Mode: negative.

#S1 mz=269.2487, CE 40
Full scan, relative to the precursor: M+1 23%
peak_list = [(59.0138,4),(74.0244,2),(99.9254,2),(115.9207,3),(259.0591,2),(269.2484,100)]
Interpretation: Tentative composition C17H33O2-. RT = 128 s

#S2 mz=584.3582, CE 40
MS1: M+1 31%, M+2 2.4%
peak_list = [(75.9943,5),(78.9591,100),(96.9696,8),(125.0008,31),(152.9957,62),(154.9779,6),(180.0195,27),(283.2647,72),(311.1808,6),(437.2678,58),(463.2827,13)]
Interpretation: Formula candidates: C27H55NO10P- (96% of fragment height). Under C27H55NO10P-: fragment formulas: 463.2827 C23H44O7P-, 437.2678 C21H42O7P-, 311.1808 C24H23-, 283.2647 C18H35O2-, 152.9957 C3H6O5P-, 125.0008 C2H6O4P-, 96.9696 H2O4P-, 78.9591 O3P-. RT = 127 s

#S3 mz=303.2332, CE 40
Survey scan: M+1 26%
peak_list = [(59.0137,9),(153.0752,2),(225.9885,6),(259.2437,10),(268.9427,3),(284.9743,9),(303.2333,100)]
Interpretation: Probably FA 20:4, C20H32O2, as [M-H]-. RT = 128 s

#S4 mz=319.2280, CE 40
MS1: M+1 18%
peak_list = [(55.9581,6),(59.0137,24,"C2H3O2-"),(78.9586,6),(107.0861,7,"C8H11-"),(116.9286,14),(118.9274,9),(135.1184,9,"C10H15- (loss of C10H16O3)"),(163.1134,9,"C11H15O- (loss of C9H16O2)"),(179.1080,56,"C11H15O2- (loss of C9H16O)"),(207.1021,8,"C12H15O3- (loss of C8H16)"),(208.1106,7,"C12H16O3-•"),(257.2282,18,"C19H29- (loss of CH2O3)"),(301.2187,24),(319.2281,100,"C20H31O3- precursor")]
Interpretation: Tentatively the lipid FA 20:4;O (C20H32O3, [M-H]-). RT = 129 s

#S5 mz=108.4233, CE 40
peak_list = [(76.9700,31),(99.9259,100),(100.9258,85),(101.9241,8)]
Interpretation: Reads as inorganic or metal-containing ion. RT = 128 s

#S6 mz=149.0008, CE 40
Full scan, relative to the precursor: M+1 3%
peak_list = [(74.9908,5),(78.9591,100,"O3P- (loss of C4H6O)"),(83.9826,2),(148.9998,64,"C4H6O4P- precursor")]
Interpretation: C4H6O4P-; most likely C4H7O4P as [M-H]-. No structure assigned. RT = 128 s

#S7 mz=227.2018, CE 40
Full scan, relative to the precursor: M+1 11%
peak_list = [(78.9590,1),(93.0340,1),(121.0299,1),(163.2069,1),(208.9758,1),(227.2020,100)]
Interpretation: Tentative composition C14H27O2-. RT = 128 s

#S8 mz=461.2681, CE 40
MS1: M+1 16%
peak_list = [(78.9590,32,"O3P-"),(85.0938,3),(125.0011,4,"C2H6O4P-"),(134.9857,3),(152.9958,16,"C3H6O5P-"),(179.0114,9,"C5H8O5P-"),(180.0199,5),(279.2331,6,"C18H31O2- (loss of C5H11O5P)"),(281.2486,100,"C18H33O2- (loss of C5H9O5P)"),(461.2672,42,"C23H42O7P- precursor")]
Interpretation: Tentatively the lipid LPA 20:2 (C23H43O7P, [M-H]-). RT = 127 s

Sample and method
Instrument: Thermo Q Exactive HF-X Orbitrap
Preparation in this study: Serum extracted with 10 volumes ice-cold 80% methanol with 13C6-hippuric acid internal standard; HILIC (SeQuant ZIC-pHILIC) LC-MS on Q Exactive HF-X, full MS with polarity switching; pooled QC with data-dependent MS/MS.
Study design: Mice were infected intraperitoneally with Escherichia coli and serum was collected 48 hours later to study changes in microbial metabolites. Infected mice are compared with uninfected controls by non-targeted metabolomics.
Run details: run type: pooled QC; method: negative ion data-dependent MS/MS; chromatography: HILIC; SeQuant ZIC- pHILIC (150 x 2.1mm,5um); material: Blood (serum)
Dataset: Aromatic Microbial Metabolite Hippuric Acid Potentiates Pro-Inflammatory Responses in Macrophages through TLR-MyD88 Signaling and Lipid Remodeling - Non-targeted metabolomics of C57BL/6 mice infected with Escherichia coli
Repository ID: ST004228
